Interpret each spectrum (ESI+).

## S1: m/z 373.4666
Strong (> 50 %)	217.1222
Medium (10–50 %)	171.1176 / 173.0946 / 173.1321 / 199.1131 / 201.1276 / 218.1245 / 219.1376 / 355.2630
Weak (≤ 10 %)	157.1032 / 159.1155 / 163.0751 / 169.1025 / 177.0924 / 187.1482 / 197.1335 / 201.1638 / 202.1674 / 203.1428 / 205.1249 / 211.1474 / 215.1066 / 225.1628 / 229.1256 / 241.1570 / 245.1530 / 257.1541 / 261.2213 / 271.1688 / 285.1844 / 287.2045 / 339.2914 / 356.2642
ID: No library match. No confident formula. Low-mass fragments fit 173.1321 C13H17+, 171.1176 C13H15+. Observed at 16.1 min.

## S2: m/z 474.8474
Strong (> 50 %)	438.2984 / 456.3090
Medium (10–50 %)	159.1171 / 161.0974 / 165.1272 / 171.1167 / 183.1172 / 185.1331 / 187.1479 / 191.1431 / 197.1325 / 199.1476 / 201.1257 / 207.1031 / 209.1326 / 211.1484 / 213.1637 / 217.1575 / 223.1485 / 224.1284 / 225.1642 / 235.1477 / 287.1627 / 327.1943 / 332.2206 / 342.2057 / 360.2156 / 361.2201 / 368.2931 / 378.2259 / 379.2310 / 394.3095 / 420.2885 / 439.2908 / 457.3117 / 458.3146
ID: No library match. No confident formula. Low-mass fragments fit 171.1167 C13H15+, 159.1171 C12H15+. Observed at 10.7 min.

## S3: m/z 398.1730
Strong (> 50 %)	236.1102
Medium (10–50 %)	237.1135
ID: [M+H]+ of C18H27N3O5S: CCCCCCCc1nc(CCC(=O)N=CC(=O)NC(CO)C(=O)O)cs1. This scan alone may not settle the call. Observed at 9.3 min.
Structure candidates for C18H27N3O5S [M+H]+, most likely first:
  CCCCCCCc1nc(CCC(=O)N=CC(=O)NC(CO)C(=O)O)cs1 (0.93)
  none of these (0.07)
Fragment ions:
  236.1102: C13H18NOS+

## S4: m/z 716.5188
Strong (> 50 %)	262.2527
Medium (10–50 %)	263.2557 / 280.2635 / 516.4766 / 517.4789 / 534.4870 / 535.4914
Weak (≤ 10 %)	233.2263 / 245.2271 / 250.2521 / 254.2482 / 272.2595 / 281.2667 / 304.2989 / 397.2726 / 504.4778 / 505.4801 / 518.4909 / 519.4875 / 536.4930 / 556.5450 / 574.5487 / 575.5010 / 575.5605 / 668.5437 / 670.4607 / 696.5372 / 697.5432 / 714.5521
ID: Likely formula C39H74NO8P ([M+H]+, ion C39H75NO8P+). Likely class: Glycerophospholipids. Observed at 19.6 min.
Fragment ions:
  575.5010: C37H67O4+
  534.4870: C34H64NO3+
  518.4909: C34H64NO2+
  516.4766: C34H62NO2+
  504.4778: C33H62NO2+
  304.2989: C21H38N+
  280.2635: C18H34NO+
  272.2595: C16H34NO2+
  262.2527: C18H32N+
  254.2482: C16H32NO+
  250.2521: C17H32N+
  245.2271: C18H29+
  233.2263: C17H29+

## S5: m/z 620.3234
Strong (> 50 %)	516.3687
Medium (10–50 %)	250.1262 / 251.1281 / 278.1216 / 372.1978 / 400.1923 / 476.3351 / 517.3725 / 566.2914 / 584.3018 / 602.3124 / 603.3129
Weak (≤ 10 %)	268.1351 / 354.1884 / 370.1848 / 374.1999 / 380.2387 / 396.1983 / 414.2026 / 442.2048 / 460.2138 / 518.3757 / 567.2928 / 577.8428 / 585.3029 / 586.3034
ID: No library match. No confident formula. Losses from the precursor: H2O to 602.3124, 2 H2O to 584.3018, 3 H2O to 566.2914. Observed at 11.2 min.

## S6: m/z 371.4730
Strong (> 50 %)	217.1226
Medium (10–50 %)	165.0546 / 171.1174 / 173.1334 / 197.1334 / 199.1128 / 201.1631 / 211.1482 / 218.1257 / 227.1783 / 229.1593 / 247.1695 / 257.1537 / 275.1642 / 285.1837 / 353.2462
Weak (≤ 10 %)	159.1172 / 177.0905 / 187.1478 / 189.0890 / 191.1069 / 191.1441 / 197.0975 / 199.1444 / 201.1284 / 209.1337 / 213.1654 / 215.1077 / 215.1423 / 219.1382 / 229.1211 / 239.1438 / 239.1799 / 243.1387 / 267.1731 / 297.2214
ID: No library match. No confident formula. Low-mass fragments fit 171.1174 C13H15+, 159.1172 C12H15+. Observed at 15.5 min.

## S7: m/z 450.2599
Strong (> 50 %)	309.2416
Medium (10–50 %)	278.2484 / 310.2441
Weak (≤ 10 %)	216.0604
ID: Tentatively the lipid LPE 16:2 (C21H40NO7P, [M+H]+). Observed at 11.0 min.
Fragment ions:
  309.2416: C19H33O3+
  278.2484: C18H32NO+

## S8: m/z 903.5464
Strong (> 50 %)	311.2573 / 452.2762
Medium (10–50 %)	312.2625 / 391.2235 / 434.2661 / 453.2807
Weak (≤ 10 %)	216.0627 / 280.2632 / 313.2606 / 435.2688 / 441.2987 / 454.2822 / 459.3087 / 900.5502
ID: Tentative composition C42H85N2O14P2+. Likely class: Glycerophospholipids. Observed at 11.8 min.
Fragment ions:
  311.2573: C19H35O3+
  280.2632: C18H34NO+
  216.0627: C5H15NO6P+

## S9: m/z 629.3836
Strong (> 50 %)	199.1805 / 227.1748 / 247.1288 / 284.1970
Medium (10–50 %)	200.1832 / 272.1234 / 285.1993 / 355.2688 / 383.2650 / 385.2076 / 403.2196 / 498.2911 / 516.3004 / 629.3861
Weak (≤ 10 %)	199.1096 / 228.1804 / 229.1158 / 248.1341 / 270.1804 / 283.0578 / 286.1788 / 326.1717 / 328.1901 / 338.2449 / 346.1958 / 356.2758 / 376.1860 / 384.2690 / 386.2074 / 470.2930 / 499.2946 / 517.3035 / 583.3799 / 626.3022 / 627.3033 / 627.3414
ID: Tentative composition C29H53N6O9+. Observed at 5.4 min.
Fragment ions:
  629.3861: C29H53N6O9+ precursor
  583.3799: C28H51N6O7+ (CH2O2 lost)
  516.3004: C23H42N5O8+
  499.2946: C27H39N4O5+
  498.2911: C23H40N5O7+
  403.2196: C17H31N4O7+
  385.2076: C17H29N4O6+
  346.1958: C15H28N3O6+
  338.2449: C18H32N3O3+
  328.1901: C20H26NO3+
  326.1717: C15H24N3O5+
  286.1788: C18H24NO2+
  284.1970: C14H26N3O3+
  272.1234: C11H18N3O5+
  270.1804: C13H24N3O3+
  229.1158: C5H17N4O6+
  227.1748: C12H23N2O2+
  199.1805: C11H23N2O+

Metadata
Source: Sorangium cellulosum
Acquired on: maXis 4G
Run details: method: SPL-MS2; medium: A medium; extract: culture extract; strain: So ceGT47
Dataset: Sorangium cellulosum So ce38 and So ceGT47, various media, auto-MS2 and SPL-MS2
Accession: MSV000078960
